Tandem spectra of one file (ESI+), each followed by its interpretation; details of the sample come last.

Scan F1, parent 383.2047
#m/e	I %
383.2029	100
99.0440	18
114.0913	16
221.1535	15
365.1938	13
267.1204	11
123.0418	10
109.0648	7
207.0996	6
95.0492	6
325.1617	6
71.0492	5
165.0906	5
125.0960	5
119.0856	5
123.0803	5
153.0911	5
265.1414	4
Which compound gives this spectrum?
Best ion formula, uncertain: C18H32NaO7+. Another ion of the same compound would help confirm this. Elutes at 3.7 min.
Assigned peaks: 71.0492 = C4H7O+; 95.0492 = C6H7O+; 99.0440 = C5H7O2+; 109.0648 = C7H9O+; 119.0856 = C9H11+; 123.0418 = C5H8NaO2+; 123.0803 = C8H11O+; 153.0911 = C9H13O2+; 165.0906 = C10H13O2+; 207.0996 = C10H16NaO3+ loss of C8H16O4; 221.1535 = C14H21O2+ loss of C4H11NaO5; 265.1414 = C13H22NaO4+ loss of C5H10O3; 267.1204 = C12H20NaO5+ loss of C6H12O2; 325.1617 = C15H26NaO6+ loss of C3H6O; 365.1938 = C18H30NaO6+ loss of H2O; 383.2029 = C18H32NaO7+ (precursor)

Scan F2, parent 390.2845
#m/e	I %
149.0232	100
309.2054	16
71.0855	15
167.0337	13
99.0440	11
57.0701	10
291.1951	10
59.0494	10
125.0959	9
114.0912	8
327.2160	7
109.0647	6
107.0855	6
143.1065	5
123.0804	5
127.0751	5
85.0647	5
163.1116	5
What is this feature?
Ion formula C20H40NO6+; adduct and structure open. A better scan would help confirm this. Elutes at 3.8 min.
Assigned peaks: 57.0701 = C4H9+; 59.0494 = C3H7O+; 71.0855 = C5H11+; 85.0647 = C5H9O+; 99.0440 = C5H7O2+; 107.0855 = C8H11+; 109.0647 = C7H9O+; 123.0804 = C8H11O+; 127.0751 = C7H11O2+; 143.1065 = C8H15O2+; 149.0232 = C8H5O3+; 163.1116 = C11H15O+; 167.0337 = C8H7O4+; 291.1951 = C18H27O3+ loss of C2H13NO3; 309.2054 = C18H29O4+ loss of C2H11NO2; 327.2160 = C18H31O5+ loss of C2H9NO

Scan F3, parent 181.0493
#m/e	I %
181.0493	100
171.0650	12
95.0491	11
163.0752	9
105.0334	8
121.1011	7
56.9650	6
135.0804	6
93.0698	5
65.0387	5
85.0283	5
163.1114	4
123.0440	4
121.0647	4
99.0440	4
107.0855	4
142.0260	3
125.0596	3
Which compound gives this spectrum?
Ion formula C9H9O4+; adduct and structure open. Elutes at 3.8 min.
Assigned peaks: 65.0387 = C5H5+ loss of C4H4O4; 85.0283 = C4H5O2+ loss of C5H4O2; 93.0698 = C7H9+ loss of C2O4; 95.0491 = C6H7O+ loss of C3H2O3; 99.0440 = C5H7O2+ loss of C4H2O2; 105.0334 = C7H5O+ loss of C2H4O3; 123.0440 = C7H7O2+ loss of C2H2O2; 125.0596 = C7H9O2+ loss of C2O2; 142.0260 = C6H6O4+•; 181.0493 = C9H9O4+ (precursor)

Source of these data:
Source given for the study: built environment
Instrument: Q Exactive
Preparation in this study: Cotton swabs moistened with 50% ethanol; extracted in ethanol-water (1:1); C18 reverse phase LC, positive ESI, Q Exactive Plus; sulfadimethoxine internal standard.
Material: linoleum surface swab
Surface location: floor_addIfOfficeOrLab
Method: C18 positive ESI Q Exactive Plus
Setting: office building
Extract: 50% ethanol
Data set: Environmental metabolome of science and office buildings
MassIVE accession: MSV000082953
